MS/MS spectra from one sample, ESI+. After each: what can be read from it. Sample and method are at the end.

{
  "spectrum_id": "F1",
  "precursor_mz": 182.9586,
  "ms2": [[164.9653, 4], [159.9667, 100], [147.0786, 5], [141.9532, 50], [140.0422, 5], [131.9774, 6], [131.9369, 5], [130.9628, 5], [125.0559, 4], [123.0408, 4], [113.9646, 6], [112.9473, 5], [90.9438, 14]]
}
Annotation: Likely inorganic or metal-containing ion. (p = 0.80). Elutes at 1.6 min.

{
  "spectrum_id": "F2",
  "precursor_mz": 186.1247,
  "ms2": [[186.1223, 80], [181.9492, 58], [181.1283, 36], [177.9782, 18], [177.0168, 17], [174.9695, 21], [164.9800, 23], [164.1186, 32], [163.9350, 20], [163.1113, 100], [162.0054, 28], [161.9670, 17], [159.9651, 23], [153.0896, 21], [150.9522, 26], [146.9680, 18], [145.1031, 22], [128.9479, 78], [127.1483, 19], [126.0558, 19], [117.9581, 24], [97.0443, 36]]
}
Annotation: Formula: undetermined. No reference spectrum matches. Elutes at 2.8 min.

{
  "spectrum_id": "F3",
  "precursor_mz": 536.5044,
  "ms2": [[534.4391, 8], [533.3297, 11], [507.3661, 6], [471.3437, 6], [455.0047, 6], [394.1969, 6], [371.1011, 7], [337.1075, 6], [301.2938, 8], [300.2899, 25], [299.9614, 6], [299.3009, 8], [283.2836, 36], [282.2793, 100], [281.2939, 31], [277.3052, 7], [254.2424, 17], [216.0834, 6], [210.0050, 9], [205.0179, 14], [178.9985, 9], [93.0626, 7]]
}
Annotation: A weak lead: Cer 34:1;O3, C34H67NO4, [M+H-H2O]+. (p = 0.58). Elutes at 6.2 min.
Peak formulas, by exact mass: 282.2793 = C18H36NO+; 300.2899 = C18H38NO2+

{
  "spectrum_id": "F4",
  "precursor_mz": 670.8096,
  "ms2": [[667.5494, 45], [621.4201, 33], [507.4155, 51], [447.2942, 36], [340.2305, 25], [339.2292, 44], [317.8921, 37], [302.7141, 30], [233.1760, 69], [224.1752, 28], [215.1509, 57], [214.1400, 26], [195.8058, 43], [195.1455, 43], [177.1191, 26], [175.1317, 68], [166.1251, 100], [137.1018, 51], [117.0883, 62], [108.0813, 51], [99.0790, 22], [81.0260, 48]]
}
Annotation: Formula: undetermined. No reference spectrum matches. Elutes at 6.4 min.

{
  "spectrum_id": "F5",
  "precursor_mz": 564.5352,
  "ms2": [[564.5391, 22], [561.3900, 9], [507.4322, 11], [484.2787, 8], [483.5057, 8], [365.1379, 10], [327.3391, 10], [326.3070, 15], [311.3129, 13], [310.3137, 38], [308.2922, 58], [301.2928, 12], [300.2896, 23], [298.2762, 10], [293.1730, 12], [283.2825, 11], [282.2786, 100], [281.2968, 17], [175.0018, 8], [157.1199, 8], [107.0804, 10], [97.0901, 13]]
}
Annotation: Ion formula probably C36H70NO3+. (p = 0.78). Elutes at 7.2 min.
Peak formulas, by exact mass: 157.1199 = C9H17O2+; 282.2786 = C18H36NO+; 300.2896 = C18H38NO2+; 308.2922 = C20H38NO+; 326.3070 = C20H40NO2+; 564.5391 = C36H70NO3+ precursor

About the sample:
Instrument: maXis
Run details: run type: blank
Data set: DrugMetabolism
Repository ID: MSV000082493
